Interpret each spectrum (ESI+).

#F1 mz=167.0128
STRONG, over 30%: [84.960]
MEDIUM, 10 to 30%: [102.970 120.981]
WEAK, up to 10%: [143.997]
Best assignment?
Reads as inorganic or metal-containing ion. It comes off at 6 s.

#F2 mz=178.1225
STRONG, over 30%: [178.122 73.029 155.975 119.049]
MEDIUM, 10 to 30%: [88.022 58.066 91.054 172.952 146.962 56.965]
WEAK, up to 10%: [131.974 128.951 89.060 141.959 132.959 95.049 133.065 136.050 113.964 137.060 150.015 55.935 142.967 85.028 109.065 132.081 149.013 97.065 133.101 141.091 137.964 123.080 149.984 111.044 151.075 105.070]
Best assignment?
Tentative composition C11H16NO+. It comes off at 46 s.

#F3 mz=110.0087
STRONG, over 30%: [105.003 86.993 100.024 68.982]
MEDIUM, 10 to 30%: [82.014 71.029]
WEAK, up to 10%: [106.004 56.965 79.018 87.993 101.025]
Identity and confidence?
Reads as magnesium adduct ion (MgC3H4NO2+). It comes off at 17 s.

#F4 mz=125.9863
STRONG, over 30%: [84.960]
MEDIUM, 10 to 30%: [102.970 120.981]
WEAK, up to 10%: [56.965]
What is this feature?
Reads as calcium adduct ion (CaC3H4NO2+). It comes off at 41 s.

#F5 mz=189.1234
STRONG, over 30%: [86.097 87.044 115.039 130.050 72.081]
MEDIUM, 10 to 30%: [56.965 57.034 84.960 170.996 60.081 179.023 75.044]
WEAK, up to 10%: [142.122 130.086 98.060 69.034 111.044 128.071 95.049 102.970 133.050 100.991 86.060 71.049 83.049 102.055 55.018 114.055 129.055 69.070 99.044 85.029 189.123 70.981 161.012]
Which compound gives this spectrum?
Likely formula C8H16N2O3 ([M+H]+, ion C8H17N2O3+). It comes off at 28 s.
Peaks: 55.018 C3H3O+; 57.034 C3H5O+; 60.081 C3H10N+; 69.034 C4H5O+; 69.070 C5H9+; 71.049 C4H7O+; 72.081 C4H10N+; 75.044 C3H7O2+; 83.049 C5H7O+; 85.029 C4H5O2+; 86.060 C4H8NO+; 86.097 C5H12N+; 87.044 C4H7O2+; 95.049 C6H7O+ (C2H10N2O2 lost); 98.060 C5H8NO+ (C3H9NO2 lost); 99.044 C5H7O2+ (C3H10N2O lost); 102.055 C4H8NO2+ (C4H9NO lost); 111.044 C6H7O2+ (C2H10N2O lost); 114.055 C5H8NO2+ (C3H9NO lost); 115.039 C5H7O3+ (C3H10N2 lost); 128.071 C6H10NO2+ (C2H7NO lost); 129.055 C6H9O3+ (C2H8N2 lost); 130.050 C5H8NO3+ (C3H9N lost); 130.086 C6H12NO2+ (C2H5NO lost); 189.123 precursor

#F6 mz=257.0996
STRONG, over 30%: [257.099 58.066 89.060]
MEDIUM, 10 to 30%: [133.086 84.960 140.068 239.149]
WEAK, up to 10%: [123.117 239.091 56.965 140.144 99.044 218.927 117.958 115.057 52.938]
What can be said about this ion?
Tentative composition C10H18NaO6+. Another ion of the same compound would help confirm this. It comes off at 46 s.

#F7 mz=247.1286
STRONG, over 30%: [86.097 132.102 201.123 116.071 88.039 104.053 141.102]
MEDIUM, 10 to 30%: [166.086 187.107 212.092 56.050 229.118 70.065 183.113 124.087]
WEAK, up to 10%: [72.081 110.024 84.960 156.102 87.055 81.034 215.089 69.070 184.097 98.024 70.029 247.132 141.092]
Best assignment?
[M+H]+ of C10H18N2O5; a weak lead is Asp-Ile, CCC(C)C(NC(=O)C(N)CC(=O)O)C(=O)O or something close to it. It comes off at 38 s.
Peaks: 56.050 C3H6N+; 69.070 C5H9+; 70.029 C3H4NO+; 70.065 C4H8N+; 72.081 C4H10N+; 81.034 C5H5O+; 86.097 C5H12N+; 87.055 C3H7N2O+; 88.039 C3H6NO2+; 98.024 C4H4NO2+; 110.024 C5H4NO2+; 116.071 C5H10NO2+; 132.102 C6H14NO2+; 141.102 C7H13N2O+; 156.102 C8H14NO2+ (C2H5NO3 lost); 166.086 C9H12NO2+ (CH7NO3 lost); 183.113 C9H15N2O2+ (CH2O2 + H2O lost); 184.097 C9H14NO3+ (CH5NO2 lost); 187.107 C8H15N2O3+ (C2H4O2 lost); 201.123 C9H17N2O3+ (CH2O2 lost); 212.092 C10H14NO4+ (H2O + NH3 lost); 229.118 C10H17N2O4+ (H2O lost); 247.132 precursor
Possible structures for C10H18N2O5 [M+H]+ (probability): Asp-Ile, CCC(C)C(NC(=O)C(N)CC(=O)O)C(=O)O 0.62; aspartylleucine, CC(C)CC(NC(=O)C(N)CC(=O)O)C(=O)O 0.11; something else 0.27

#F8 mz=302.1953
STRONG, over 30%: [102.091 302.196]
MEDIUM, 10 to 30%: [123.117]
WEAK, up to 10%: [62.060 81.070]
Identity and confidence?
Tentatively CC1(C)CC(OC(=O)CCC(=O)O)CC(C)(C)N1CCO (C15H27NO5, [M+H]+). It comes off at 40 s.
Peaks: 62.060 C2H8NO+; 81.070 C6H9+; 102.091 C5H12NO+; 123.117 C9H15+; 302.196 precursor
Possible structures for C15H27NO5 [M+H]+ (probability): CC1(C)CC(OC(=O)CCC(=O)O)CC(C)(C)N1CCO 0.66; CC1(C)CC(O)CC(C)(C)N1CCOC(=O)CCC(=O)O 0.05; CCON1C(C)(C)CC(OC(=O)CCC(=O)O)CC1(C)C 0.04; CC(O)N1C(C)(C)CC(OC(=O)CCC(=O)O)CC1(C)C 0.03; something else 0.22

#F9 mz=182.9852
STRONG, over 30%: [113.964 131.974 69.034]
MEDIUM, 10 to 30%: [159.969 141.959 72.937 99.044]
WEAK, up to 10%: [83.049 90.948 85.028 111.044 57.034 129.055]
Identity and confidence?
Reads as inorganic or metal-containing ion. It comes off at 41 s.

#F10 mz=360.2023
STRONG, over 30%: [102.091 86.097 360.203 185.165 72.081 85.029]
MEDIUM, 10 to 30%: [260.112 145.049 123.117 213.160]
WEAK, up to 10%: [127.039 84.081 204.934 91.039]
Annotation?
Tentative composition C17H30NO7+. This scan alone may not settle the call. It comes off at 40 s.
Peaks: 72.081 C4H10N+; 84.081 C5H10N+; 85.029 C4H5O2+; 86.097 C5H12N+; 91.039 C3H7O3+; 102.091 C5H12NO+; 123.117 C9H15+; 127.039 C6H7O3+; 145.049 C6H9O4+; 260.112 C11H18NO6+; 360.203 precursor

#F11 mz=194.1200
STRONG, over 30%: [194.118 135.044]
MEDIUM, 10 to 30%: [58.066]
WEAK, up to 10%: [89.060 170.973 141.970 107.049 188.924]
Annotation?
Likely formula C11H15NO2 ([M+H]+, ion C11H16NO2+). It comes off at 3 s.
Peaks: 58.066 C3H8N+; 107.049 C7H7O+ (C4H9NO lost); 135.044 C8H7O2+ (C3H9N lost); 194.118 precursor
Possible structures for C11H15NO2 [M+H]+ (probability): Butyl 4-aminobenzoate, CCCCOC(=O)c1ccc(N)cc1 0.20; pentyl pyridine-4-carboxylate, CCCCCOC(=O)c1ccncc1 0.04; something else 0.76

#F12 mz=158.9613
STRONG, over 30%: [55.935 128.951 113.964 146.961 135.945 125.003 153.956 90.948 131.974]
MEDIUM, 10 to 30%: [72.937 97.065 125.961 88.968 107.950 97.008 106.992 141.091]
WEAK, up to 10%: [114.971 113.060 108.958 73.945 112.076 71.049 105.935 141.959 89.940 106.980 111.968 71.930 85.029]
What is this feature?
Reads as inorganic or metal-containing ion. It comes off at 39 s.

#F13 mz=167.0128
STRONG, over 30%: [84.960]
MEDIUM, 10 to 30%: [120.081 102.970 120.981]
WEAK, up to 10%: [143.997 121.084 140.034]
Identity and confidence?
Reads as calcium adduct ion (CaC5H7N2O2+). It comes off at 36 s.

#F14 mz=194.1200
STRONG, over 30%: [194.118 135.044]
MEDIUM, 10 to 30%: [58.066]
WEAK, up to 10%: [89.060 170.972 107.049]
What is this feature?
Likely formula C11H15NO2 ([M+H]+, ion C11H16NO2+). It comes off at 13 s.
Peaks: 58.066 C3H8N+; 107.049 C7H7O+ (C4H9NO lost); 135.044 C8H7O2+ (C3H9N lost); 194.118 precursor
Possible structures for C11H15NO2 [M+H]+ (probability): Butyl 4-aminobenzoate, CCCCOC(=O)c1ccc(N)cc1 0.20; pentyl pyridine-4-carboxylate, CCCCCOC(=O)c1ccncc1 0.04; something else 0.76

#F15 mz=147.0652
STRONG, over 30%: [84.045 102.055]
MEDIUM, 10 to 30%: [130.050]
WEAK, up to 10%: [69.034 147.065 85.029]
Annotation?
The ion is C6H11O4+. This scan alone may not settle the call. Some main peaks are unassigned, so the spectrum may be mixed. It comes off at 14 s.

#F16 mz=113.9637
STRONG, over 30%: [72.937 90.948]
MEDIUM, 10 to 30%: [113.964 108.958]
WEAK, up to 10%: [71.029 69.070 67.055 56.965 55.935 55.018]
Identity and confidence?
Reads as iron adduct ion (FeC2H4NO+). It comes off at 42 s.

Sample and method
Source given for the study: environmental samples
Acquired on: Q Exactive
Preparation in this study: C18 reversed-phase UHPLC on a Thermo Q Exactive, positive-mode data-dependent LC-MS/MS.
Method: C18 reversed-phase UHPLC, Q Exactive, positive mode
Dataset: EMP 500 Metabolomics
Keywords: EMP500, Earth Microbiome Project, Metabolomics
